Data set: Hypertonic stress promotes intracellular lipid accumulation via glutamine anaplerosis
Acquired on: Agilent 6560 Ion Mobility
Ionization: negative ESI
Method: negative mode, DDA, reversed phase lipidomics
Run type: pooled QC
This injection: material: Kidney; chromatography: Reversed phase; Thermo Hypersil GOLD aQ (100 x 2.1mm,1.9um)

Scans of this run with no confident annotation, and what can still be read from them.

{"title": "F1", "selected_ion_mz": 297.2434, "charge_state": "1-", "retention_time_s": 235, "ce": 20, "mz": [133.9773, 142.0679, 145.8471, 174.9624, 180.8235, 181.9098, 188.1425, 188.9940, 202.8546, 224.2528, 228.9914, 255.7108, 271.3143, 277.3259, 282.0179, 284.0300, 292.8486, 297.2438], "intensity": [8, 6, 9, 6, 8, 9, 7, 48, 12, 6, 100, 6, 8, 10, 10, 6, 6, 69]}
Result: Ion formula probably C18H33O3-. Some main peaks are unassigned, so the spectrum may be mixed. The spectrum may be mixed.

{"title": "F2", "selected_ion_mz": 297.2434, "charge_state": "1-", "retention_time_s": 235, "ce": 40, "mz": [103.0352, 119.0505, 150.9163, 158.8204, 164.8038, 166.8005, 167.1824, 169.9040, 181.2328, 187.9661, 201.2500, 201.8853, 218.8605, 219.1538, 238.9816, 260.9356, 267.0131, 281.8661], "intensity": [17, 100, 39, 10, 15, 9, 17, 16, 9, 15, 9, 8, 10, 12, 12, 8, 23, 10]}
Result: Ion formula probably C18H33O3-. Some main peaks are unassigned, so the spectrum may be mixed. The spectrum may be mixed.

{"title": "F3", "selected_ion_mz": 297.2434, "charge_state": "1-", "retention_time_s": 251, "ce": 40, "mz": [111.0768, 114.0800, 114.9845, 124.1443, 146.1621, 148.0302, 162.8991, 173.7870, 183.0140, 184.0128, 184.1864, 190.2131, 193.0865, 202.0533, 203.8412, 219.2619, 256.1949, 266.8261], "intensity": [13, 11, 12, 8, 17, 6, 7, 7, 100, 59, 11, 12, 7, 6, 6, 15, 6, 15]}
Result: Ion formula probably C18H33O3-. Some main peaks are unassigned, so the spectrum may be mixed.

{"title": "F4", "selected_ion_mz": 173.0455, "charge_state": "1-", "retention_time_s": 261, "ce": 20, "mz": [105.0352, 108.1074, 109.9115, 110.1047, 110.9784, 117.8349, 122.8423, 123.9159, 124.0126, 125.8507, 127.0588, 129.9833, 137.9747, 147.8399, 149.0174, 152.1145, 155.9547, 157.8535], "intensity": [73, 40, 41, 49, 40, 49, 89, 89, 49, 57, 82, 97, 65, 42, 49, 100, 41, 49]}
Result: Ion formula probably C7H9O5-. Some main peaks are unassigned, so the spectrum may be mixed.

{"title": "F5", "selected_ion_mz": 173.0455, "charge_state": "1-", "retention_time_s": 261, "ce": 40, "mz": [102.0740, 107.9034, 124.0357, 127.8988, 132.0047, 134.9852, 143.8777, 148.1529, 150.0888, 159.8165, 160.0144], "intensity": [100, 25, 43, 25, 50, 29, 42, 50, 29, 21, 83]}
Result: Ion formula probably C7H9O5-. Some main peaks are unassigned, so the spectrum may be mixed.

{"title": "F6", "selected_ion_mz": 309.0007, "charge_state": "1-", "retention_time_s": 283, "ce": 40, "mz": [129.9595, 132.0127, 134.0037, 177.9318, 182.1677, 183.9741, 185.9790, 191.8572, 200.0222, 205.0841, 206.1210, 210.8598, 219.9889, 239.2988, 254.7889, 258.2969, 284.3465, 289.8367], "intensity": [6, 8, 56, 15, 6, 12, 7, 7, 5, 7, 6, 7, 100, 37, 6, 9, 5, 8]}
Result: Assigned ions: 219.9889 C10H6NOS2-, 129.9595 C3NO3S-. Ion formula probably C12H9N2O4S2-.

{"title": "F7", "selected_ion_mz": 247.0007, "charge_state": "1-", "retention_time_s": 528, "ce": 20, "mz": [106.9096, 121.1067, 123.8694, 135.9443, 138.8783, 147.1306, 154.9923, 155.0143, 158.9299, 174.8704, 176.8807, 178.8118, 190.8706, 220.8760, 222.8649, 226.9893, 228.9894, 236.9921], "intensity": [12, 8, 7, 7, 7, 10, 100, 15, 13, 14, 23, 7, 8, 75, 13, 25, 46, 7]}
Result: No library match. No confident formula. Precursor loses H2O to 228.9894. The spectrum may be mixed.

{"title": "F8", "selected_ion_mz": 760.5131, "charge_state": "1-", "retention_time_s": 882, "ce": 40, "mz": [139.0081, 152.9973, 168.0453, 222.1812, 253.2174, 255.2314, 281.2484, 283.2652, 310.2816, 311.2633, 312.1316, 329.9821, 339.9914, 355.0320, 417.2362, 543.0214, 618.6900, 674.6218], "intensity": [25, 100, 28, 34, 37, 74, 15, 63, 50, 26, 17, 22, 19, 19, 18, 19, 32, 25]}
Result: Ion formula C40H75NO10P-; adduct and structure open. This scan alone may not settle the call.

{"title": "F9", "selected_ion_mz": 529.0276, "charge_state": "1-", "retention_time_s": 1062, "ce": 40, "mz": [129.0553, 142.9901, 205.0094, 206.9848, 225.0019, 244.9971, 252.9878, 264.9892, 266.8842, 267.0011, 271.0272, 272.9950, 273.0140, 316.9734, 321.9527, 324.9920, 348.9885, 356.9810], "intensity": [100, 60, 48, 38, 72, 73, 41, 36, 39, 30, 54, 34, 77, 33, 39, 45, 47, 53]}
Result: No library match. No confident formula.

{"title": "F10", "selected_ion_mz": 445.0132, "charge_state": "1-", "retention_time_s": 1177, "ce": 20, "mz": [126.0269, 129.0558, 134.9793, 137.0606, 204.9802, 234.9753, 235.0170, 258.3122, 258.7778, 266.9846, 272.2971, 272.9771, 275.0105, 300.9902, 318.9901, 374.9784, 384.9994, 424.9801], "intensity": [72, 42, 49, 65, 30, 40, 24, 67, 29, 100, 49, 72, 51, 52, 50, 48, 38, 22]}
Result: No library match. No confident formula.

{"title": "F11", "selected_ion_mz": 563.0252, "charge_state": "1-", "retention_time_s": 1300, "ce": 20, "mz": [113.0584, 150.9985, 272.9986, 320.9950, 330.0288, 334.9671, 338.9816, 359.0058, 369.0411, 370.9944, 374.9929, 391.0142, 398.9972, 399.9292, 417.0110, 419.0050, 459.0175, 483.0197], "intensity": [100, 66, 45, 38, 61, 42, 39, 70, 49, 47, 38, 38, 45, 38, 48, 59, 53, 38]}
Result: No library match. No confident formula. The spectrum may be mixed.
